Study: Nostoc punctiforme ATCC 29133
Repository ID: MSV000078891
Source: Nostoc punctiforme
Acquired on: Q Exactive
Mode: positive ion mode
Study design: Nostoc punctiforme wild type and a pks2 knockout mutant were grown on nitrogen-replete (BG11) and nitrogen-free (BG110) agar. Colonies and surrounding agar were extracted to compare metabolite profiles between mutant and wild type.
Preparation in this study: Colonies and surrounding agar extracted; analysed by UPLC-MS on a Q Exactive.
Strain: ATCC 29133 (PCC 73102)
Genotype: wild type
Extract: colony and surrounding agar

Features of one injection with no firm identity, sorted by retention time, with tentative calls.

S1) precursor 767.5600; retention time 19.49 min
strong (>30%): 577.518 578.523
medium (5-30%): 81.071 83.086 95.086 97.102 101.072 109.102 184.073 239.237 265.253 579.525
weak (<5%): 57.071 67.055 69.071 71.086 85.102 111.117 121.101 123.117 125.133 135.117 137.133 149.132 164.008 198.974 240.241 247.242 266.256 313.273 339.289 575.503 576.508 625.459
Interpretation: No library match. Formula: undetermined. Fragments with one fitting formula: 109.102 C8H13+, 101.072 C4H9N2O+, 97.102 C7H13+, 95.086 C7H11+, 83.086 C6H11+, 81.071 C6H9+.

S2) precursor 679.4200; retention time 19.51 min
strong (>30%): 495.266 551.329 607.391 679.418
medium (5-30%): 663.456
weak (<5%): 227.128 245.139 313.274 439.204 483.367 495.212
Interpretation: Tentative composition C39H60NaO8+. This ion alone may not settle the call.

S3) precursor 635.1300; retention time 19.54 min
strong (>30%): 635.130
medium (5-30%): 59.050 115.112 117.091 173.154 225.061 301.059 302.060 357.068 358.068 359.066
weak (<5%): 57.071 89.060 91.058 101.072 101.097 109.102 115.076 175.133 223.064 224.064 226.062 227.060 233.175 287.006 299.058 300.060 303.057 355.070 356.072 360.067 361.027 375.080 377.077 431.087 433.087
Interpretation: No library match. Formula: undetermined. Fragments with one fitting formula: 101.072 C4H9N2O+, 89.060 C4H9O2+, 59.050 C3H7O+, 57.071 C4H9+.

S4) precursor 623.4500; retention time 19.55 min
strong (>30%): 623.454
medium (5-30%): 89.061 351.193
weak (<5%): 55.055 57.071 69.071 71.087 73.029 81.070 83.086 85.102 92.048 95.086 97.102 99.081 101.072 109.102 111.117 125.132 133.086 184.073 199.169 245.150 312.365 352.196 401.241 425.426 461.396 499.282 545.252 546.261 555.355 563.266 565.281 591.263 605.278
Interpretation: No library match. Formula: undetermined. Fragments with one fitting formula: 125.132 C9H17+, 111.117 C8H15+, 109.102 C8H13+, 101.072 C4H9N2O+, 97.102 C7H13+, 95.086 C7H11+, 89.061 C4H9O2+, 85.102 C6H13+, 83.086 C6H11+, 81.070 C6H9+, 73.029 C3H5O2+, 71.087 C5H11+, 69.071 C5H9+, 57.071 C4H9+, 55.055 C4H7+.

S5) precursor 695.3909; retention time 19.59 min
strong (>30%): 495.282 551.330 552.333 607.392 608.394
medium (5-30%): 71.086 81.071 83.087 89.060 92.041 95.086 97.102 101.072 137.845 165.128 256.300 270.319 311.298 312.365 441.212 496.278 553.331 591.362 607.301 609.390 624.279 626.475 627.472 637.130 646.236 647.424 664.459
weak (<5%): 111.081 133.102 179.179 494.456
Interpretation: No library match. Formula: undetermined. Fragments with one fitting formula: 101.072 C4H9N2O+, 97.102 C7H13+, 95.086 C7H11+, 89.060 C4H9O2+, 83.087 C6H11+, 81.071 C6H9+, 71.086 C5H11+.

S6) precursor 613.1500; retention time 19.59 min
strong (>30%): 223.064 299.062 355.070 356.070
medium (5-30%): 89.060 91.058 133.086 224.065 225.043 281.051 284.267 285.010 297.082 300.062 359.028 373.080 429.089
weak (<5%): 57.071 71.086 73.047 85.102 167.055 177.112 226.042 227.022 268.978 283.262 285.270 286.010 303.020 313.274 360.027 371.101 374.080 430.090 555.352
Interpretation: Reads as siloxane background ion. (p = 0.95)

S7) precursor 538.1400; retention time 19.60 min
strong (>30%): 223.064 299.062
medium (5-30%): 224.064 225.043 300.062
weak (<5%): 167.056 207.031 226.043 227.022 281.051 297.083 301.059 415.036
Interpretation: Reads as siloxane background ion. (p = 0.95)

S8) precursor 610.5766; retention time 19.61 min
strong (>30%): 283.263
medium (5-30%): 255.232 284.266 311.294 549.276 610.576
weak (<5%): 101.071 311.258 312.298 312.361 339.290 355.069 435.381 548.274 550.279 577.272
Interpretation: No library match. Tentative formulas, best first: C38H76NO4+ (38% of fragment height).

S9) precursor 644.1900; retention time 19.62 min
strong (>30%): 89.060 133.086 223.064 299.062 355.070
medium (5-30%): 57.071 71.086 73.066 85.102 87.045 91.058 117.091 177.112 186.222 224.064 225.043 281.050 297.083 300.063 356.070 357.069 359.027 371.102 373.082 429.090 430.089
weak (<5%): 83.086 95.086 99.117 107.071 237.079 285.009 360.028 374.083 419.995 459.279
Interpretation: Reads as siloxane background ion. (p = 0.95)

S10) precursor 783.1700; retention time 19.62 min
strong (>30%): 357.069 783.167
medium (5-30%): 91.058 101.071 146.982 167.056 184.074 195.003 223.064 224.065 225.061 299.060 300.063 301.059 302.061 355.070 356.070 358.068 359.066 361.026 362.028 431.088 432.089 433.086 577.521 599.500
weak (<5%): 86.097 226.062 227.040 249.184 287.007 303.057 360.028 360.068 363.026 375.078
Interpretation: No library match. Formula: undetermined. Fragments with one fitting formula: 101.071 C4H9N2O+, 86.097 C5H12N+.

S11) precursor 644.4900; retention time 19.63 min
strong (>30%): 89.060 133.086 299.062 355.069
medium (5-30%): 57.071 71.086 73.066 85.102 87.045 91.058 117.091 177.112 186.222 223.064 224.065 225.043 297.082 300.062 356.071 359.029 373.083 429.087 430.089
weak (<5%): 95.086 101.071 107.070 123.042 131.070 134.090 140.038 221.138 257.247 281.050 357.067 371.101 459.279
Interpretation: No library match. Formula: undetermined. Fragments with one fitting formula: 89.060 C4H9O2+, 87.045 C4H7O2+, 85.102 C6H13+, 73.066 C4H9O+, 71.086 C5H11+, 57.071 C4H9+.

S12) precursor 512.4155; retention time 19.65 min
strong (>30%): 89.060 [C4H9O2+] 133.086 [C6H13O3+]
medium (5-30%): 57.071 [C4H9+] 71.086 [C5H11+] 85.102 [C6H13+] 177.112 [C8H17O4+] 327.202 [C14H31O8+] 339.290
weak (<5%): 69.071 73.066 [C4H9O+] 83.086 87.045 90.064 97.102 [C7H13+] 99.118 107.071 111.117 113.133 117.091 134.090 135.102 169.196 178.116 213.222 221.138 239.149 245.149 257.248 283.175 301.275 328.205 340.293 471.288 495.390
Interpretation: Tentatively Dodecylheptaglycol, CCCCCCCCCCCCOCCOCCOCCOCCOCCOCCOCCO or a related isomer (C26H54O8, [M+NH4]+). Likely class: Organooxygen compounds. (p = 0.69).
Candidates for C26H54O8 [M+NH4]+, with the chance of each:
  Dodecylheptaglycol, CCCCCCCCCCCCOCCOCCOCCOCCOCCOCCOCCO (69%)
  not listed (31%)

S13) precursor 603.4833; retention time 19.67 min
strong (>30%): 95.086 [C7H11+] 97.102 [C7H13+] 109.102 [C8H13+] 121.102 [C9H13+] 387.398 405.409 [C28H53O+] 423.420 [C28H55O2+]
medium (5-30%): 57.071 [C4H9+] 67.055 [C5H7+] 69.071 [C5H9+] 71.086 [C5H11+] 73.029 [C3H5O2+] 81.071 [C6H9+] 83.086 [C6H11+] 85.102 [C6H13+] 89.060 93.071 [C7H9+] 101.060 [C5H9O2+] 107.086 [C8H11+] 111.081 [C7H11O+] 111.117 [C8H15+] 123.117 [C9H15+] 125.096 [C8H13O+] 125.133 [C9H17+] 133.086 135.117 [C10H15+] 137.133 [C10H17+] 149.133 [C11H17+] 163.148 [C12H19+] 242.284 256.300 326.378 361.383 [C26H49+] 388.403 406.414 424.424
Interpretation: Likely formula C34H66O8 ([M+H]+, ion C34H67O8+). (p = 0.90)

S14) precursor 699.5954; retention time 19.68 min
strong (>30%): 105.001 [C3H5O2S+] 119.086 [C9H11+]
medium (5-30%): 57.071 [C4H9+] 71.086 [C5H11+] 73.029 [C3H5O2+] 83.086 [C6H11+] 85.102 [C6H13+] 89.006 [C3H5OS+] 97.102 [C7H13+] 120.089 123.011 [C3H7O3S+] 143.016 [C6H7O2S+] 207.186 242.284
weak (<5%): 55.019 69.071 77.006 81.071 89.060 99.117 107.017 111.044 111.117 113.134 115.022 125.133 129.055 133.065 135.080 208.188 429.303
Interpretation: Tentative composition C42H83O5S+. (p = 0.52).
Candidates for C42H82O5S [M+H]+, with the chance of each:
  octadecyl 3-(3-octadecoxy-3-oxopropyl)sulfinylpropanoate, CCCCCCCCCCCCCCCCCCOC(=O)CCS(=O)CCC(=O)OCCCCCCCCCCCCCCCCCC (15%)
  CCCCCCCCCCCCCCCCCCOC(=O)CCSCCC(=O)OCCCCCCCCCCCCCCCCCCO (in silico) (5%)
  not listed (80%)

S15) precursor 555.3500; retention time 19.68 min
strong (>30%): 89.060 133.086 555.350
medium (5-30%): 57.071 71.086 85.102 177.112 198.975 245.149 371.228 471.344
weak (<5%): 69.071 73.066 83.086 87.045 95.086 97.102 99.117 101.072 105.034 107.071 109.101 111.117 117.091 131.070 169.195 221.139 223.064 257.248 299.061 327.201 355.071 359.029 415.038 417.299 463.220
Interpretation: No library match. Tentative formulas, best first: C25H51N2O11+ (89% of fragment height). Fragments with one fitting formula: 107.071 C4H11O3+, 89.060 C4H9O2+, 85.102 C6H13+, 71.086 C5H11+, 57.071 C4H9+.

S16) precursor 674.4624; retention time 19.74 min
strong (>30%): 267.123 [C14H19O5+] 323.185 [C18H27O5+] 415.176 433.186 [C23H29O8+] 471.238 527.300
medium (5-30%): 89.060 91.058 133.086 223.064 259.169 [C17H23O2+] 260.172 268.127 299.061 300.063 312.363 [C21H46N+] 324.188 355.070 416.178 418.995 419.998 420.993 472.242 489.250 [C27H37O8+] 528.303 583.359 642.306
weak (<5%): 95.086 101.072 167.056 214.253 219.174 224.064 225.045 313.368 434.191
Interpretation: Likely CC(C)(C)c1cc(CCC(=O)OCC(CO)(CO)COC(=O)CCc2cc(C(C)(C)C)c(O)c(C(C)(C)C)c2)cc(C(C)(C)C)c1O (C39H60O8, [M+NH4]+). (p = 0.75).
Candidates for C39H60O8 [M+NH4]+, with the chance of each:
  CC(C)(C)c1cc(CCC(=O)OCC(CO)(CO)COC(=O)CCc2cc(C(C)(C)C)c(O)c(C(C)(C)C)c2)cc(C(C)(C)C)c1O (75%)
  not listed (25%)
